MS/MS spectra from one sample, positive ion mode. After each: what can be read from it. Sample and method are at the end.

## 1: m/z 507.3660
507.3636 100 (C28H52NaO6+ precursor)
227.1241 64 (C10H20NaO4+)
184.0729 3
Identity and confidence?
Best ion formula, uncertain: C28H52NaO6+. (p = 0.53).

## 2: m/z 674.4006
674.3992 100 (C32H62NNaO10P+ precursor)
615.3250 38 (C29H53NaO10P+)
491.3349 10
86.0968 9 (C5H12N+)
184.0725 7
71.0724 3
616.3223 2 (C28H52NNaO10P+)
Best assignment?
The ion is C32H62NNaO10P+. Class: Glycerophospholipids. (p = 1.00).

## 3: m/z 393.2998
357.2753 100
375.2876 85 (C24H39O3+)
333.2803 82
277.2161 77 (C18H29O2+)
315.2659 60 (C22H35O+)
347.2915 56
231.2095 50 (C17H27+)
175.1467 38
55.0550 34 (C4H7+)
71.0859 29 (C5H11+)
339.2658 29 (C24H35O+)
135.1161 25 (C10H15+)
329.2830 24 (C23H37O+)
287.2726 23 (C21H35+)
259.2060 22 (C18H27O+)
334.2797 22
95.0856 22 (C7H11+)
155.0088 21
Annotation?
The ion is C24H41O4+. (p = 0.98).
Ranked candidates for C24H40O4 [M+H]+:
  Hyodeoxycholic acid, CC(CCC(=O)O)C1CCC2C3CC(O)C4CC(O)CCC4(C)C3CCC12C (0.11)
  Deoxycholic acid, CC(CCC(=O)O)C1CCC2C3CCC4CC(O)CCC4(C)C3CC(O)C12C (0.06)
  something else (0.83)

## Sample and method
Source: Homo sapiens
Acquired on: 6545 Q-TOF LC/MS
Dataset: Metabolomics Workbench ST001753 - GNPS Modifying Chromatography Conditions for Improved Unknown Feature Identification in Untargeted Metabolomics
Keywords: GNPS
